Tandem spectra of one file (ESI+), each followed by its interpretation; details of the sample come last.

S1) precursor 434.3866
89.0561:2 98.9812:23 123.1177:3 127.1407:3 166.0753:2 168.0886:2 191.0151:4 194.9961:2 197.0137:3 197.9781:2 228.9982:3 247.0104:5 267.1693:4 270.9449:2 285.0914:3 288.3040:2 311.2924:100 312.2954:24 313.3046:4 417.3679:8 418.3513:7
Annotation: Ion formula C24H52NO5+; adduct and structure open. Some main peaks are unassigned, so the spectrum may be mixed. It comes off at 494 s.

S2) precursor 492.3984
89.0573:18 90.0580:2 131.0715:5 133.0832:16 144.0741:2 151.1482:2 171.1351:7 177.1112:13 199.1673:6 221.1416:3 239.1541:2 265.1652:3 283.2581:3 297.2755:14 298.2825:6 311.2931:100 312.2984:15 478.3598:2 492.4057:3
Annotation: Tentative composition C27H55O7+. The selected precursor is its M+1 isotope peak. It comes off at 473 s.

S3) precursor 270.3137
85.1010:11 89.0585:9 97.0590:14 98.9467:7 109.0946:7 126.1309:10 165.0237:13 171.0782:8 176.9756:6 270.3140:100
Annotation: Ion formula C18H40N+; adduct and structure open. This scan alone may not settle the call. It comes off at 470 s.

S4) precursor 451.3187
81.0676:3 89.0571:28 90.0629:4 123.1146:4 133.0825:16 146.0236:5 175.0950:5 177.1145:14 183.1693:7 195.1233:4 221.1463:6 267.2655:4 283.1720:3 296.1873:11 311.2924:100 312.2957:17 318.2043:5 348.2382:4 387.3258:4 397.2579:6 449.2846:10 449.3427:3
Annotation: Tentative composition C28H44NaO3+. Another ion of the same compound would help confirm this. It comes off at 478 s.
Peaks:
- 311.2924 C20H39O2+ loss of C8H5NaO

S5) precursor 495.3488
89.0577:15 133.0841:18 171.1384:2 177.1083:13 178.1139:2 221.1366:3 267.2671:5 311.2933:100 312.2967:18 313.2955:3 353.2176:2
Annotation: Tentative composition C32H47O4+. This scan alone may not settle the call. It comes off at 474 s.
Peaks:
- 267.2671 C18H35O+
- 311.2933 C20H39O2+ loss of C12H8O2

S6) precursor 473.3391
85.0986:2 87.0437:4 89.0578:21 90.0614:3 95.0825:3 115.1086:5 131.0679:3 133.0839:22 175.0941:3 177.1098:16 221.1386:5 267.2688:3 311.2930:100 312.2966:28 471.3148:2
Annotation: Tentatively Phylloquinone, CC(=CCC1=C(C)C(=O)c2ccccc2C1=O)CCCC(C)CCCC(C)CCCC(C)C or a related isomer (C31H46O2, [M+Na]+). This scan alone may not settle the call. It comes off at 476 s.
Structure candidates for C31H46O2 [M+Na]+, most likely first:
- Phylloquinone, CC(=CCC1=C(C)C(=O)c2ccccc2C1=O)CCCC(C)CCCC(C)CCCC(C)C, p=53%
- Cc1c2c(c3ccccc3c1O)OC(C)(CCCC(C)CCCC(C)CCCC(C)C)C=C2, p=4%
- something else, p=43%
Peaks:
- 87.0437 C4H7O2+
- 311.2930 C20H39O2+ loss of C11H7Na

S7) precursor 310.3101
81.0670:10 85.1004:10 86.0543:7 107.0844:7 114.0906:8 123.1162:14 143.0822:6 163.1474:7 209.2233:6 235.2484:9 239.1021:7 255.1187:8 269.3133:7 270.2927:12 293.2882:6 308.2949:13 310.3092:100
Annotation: Ion formula C20H40NO+; adduct and structure open. It comes off at 467 s.

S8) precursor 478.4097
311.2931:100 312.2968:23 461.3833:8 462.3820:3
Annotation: Ion formula C26H56NO6+; adduct and structure open. Some main peaks are unassigned, so the spectrum may be mixed. It comes off at 490 s.

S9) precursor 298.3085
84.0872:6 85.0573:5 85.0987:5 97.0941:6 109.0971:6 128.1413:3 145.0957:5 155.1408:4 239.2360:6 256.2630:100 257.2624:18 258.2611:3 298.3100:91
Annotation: Likely formula C19H39NO ([M+H]+, ion C19H40NO+). This scan alone may not settle the call. It comes off at 475 s.
Peaks:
- 239.2360 C16H31O+ loss of C3H9N
- 256.2630 C16H34NO+ loss of C3H6
- 298.3100 C19H40NO+ precursor

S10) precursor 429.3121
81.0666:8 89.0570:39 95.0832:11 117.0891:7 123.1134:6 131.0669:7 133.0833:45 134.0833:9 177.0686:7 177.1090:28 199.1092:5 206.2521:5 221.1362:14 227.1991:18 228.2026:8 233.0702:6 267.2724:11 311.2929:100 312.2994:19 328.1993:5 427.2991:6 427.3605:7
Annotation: Tentative composition C26H41N2O3+. This scan alone may not settle the call. It comes off at 478 s.

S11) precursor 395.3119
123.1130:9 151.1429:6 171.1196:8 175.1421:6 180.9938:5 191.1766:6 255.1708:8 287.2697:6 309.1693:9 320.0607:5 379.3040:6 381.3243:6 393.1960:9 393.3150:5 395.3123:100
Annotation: Tentative composition C22H44NaO4+. Another ion of the same compound would help confirm this. It comes off at 494 s.

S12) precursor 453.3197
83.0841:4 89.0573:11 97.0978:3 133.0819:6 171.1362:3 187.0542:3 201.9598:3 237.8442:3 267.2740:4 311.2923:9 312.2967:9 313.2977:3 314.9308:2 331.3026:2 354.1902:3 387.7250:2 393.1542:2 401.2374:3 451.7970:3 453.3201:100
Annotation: Tentative composition C24H46NaO6+. This scan alone may not settle the call. It comes off at 480 s.

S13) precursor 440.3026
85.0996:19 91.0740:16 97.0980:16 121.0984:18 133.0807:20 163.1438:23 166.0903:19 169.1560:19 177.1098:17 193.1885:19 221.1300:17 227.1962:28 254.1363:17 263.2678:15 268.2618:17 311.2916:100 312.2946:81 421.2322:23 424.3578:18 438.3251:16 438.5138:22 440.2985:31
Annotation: Fragments with one fitting formula: 163.1438 C7H19N2O2+. It comes off at 478 s.

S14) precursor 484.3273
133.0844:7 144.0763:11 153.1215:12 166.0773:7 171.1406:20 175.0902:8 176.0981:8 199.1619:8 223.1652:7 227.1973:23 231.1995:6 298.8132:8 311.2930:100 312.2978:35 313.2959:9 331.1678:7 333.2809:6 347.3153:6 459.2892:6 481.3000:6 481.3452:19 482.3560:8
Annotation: Tentative composition C26H46NO7+. It comes off at 473 s.

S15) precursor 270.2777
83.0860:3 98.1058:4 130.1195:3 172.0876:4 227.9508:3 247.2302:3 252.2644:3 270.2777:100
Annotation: Ion formula C17H36NO+; adduct and structure open. This scan alone may not settle the call. It comes off at 486 s.

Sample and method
Species: Homo sapiens
Instrument: maXis impact HD
Study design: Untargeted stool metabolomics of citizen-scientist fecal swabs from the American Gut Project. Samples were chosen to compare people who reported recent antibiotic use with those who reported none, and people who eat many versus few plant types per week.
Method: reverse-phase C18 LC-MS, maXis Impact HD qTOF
Extract: 90% ethanol-water
Material: stool (fecal swab)
Dataset: American Gut Phase 1 - Metabolomics
